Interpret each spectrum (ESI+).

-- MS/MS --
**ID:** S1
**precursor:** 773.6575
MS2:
184.0726/100.0 "C5H15NO4P+";631.5693/16.0;633.5840/12.8;632.5637/9.4;629.5554/8.1;634.5856/7.9;630.5574/5.5 "C37H77NO4P+";623.5047/4.1;260.8672/4.0;385.2817/4.0
351.2742/3.9;675.9033/3.7;125.0013/3.6;162.0220/3.6;437.7071/3.4;514.7929/3.4;340.1879/3.4;432.9321/3.3;367.3140/3.2;447.0161/3.2
223.8861/3.1
Assignment: C44H90N2O6P+; most likely C44H89N2O6P as [M+H]+. No structure assigned. A better scan would help confirm this. (p = 0.75). Elutes at 9.2 min.

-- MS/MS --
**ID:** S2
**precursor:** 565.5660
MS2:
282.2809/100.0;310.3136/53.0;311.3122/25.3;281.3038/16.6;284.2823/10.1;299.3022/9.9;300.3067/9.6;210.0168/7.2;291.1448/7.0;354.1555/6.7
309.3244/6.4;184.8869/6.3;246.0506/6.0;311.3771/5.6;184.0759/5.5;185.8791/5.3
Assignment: Composition C36H73N2O2+; not identified further. A better scan would help confirm this. Elutes at 9.4 min.

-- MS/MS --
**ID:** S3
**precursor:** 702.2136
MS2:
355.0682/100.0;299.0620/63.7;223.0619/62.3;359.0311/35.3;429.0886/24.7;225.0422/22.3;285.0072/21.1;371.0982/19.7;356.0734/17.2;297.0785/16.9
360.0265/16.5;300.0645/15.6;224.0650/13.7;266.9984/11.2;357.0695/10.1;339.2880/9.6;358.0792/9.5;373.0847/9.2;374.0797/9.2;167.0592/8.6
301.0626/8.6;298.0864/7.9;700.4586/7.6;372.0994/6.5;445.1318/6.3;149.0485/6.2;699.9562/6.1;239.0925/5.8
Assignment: Likely siloxane background ion. (p = 0.95). Elutes at 9.5 min.

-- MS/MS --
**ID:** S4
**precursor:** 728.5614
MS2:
184.0726/100.0 "C5H15NO4P+";339.2887/9.8 "C21H39O3+";337.2716/7.8;87.0434/6.8 "C4H7O2+";392.2953/4.9 "C27H38NO+";367.3216/4.7 "C23H43O3+";121.0992/4.6;365.3039/4.2 "C23H41O3+";587.5445/3.6;393.2990/3.5
89.0448/3.4;650.4211/3.2
Assignment: Best ion formula, uncertain: C41H79NO7P+. A better scan would help confirm this. (p = 0.82). Elutes at 9.6 min.

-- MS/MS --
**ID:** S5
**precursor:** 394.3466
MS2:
394.3462/100.0 "C28H44N+ (precursor)";134.0971/12.0 "C9H12N+";322.2571/10.8;323.2617/5.5 "C23H33N+•";251.1702/2.0;324.2690/2.0 "C23H34N+ (C5H10 lost)";355.2484/1.2;225.0573/1.1;304.9732/1.1;184.0724/1.1
252.1751/1.0;255.1162/1.0;123.1189/1.0;134.9730/0.9;191.1762/0.9;246.1960/0.9
Assignment: [M+H]+ of C28H43N; probably DODPA, CC(C)(C)CC(C)(C)c1ccc(Nc2ccc(C(C)(C)CC(C)(C)C)cc2)cc1 or a near isomer. A better scan would help confirm this. (p = 0.76). Elutes at 9.9 min.
Possible structures for C28H43N [M+H]+ (probability): 43% DODPA, CC(C)(C)CC(C)(C)c1ccc(Nc2ccc(C(C)(C)CC(C)(C)C)cc2)cc1; 12% CCCCCC(C)(C)c1ccc(Nc2ccc(C(C)(C)CCCCC)cc2)cc1; 4% CCC(C)(C)C(C)(C)c1ccc(Nc2ccc(C(C)(C)C(C)(C)CC)cc2)cc1; 3% CCCC(C)C(C)(C)c1ccc(Nc2ccc(C(C)(C)C(C)CCC)cc2)cc1; 38% not listed

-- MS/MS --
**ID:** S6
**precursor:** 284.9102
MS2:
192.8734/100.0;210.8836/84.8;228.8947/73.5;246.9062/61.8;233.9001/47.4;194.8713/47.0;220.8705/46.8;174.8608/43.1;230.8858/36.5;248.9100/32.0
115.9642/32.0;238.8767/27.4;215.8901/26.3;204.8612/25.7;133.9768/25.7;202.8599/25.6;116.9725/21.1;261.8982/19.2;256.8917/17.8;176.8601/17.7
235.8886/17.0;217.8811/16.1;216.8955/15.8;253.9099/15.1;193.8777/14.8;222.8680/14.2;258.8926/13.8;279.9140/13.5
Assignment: Likely inorganic or metal-containing ion. (p = 0.80). Elutes at 10.6 min.

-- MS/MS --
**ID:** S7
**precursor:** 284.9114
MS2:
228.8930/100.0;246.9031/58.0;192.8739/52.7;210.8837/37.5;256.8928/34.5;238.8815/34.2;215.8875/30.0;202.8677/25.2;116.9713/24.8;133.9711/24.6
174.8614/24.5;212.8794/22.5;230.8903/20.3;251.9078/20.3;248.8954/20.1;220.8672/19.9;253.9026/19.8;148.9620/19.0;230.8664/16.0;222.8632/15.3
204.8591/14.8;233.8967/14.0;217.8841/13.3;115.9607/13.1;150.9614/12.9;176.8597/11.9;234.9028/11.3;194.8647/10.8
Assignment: Likely inorganic or metal-containing ion. (p = 0.80). Elutes at 11.2 min.

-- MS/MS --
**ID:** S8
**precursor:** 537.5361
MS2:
282.2794/100.0 "C18H36NO+";283.2842/25.9;299.3064/19.5 "C18H39N2O+";281.2946/17.8 "C18H37N2+";537.5334/3.7 "C34H69N2O2+ (precursor)";284.2857/3.5
Assignment: [M+H]+ of C34H68N2O2; a weak lead is N-[2-(hexadecanoylamino)ethyl]hexadecanamide, CCCCCCCCCCCCCCCC(=O)NCCNC(=O)CCCCCCCCCCCCCCC or something close to it. A better scan would help confirm this. (p = 0.70). Elutes at 11.3 min.
Possible structures for C34H68N2O2 [M+H]+ (probability): 70% N-[2-(hexadecanoylamino)ethyl]hexadecanamide, CCCCCCCCCCCCCCCC(=O)NCCNC(=O)CCCCCCCCCCCCCCC; 30% not listed

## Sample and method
MS platform: maXis
Run details: blank injection
Study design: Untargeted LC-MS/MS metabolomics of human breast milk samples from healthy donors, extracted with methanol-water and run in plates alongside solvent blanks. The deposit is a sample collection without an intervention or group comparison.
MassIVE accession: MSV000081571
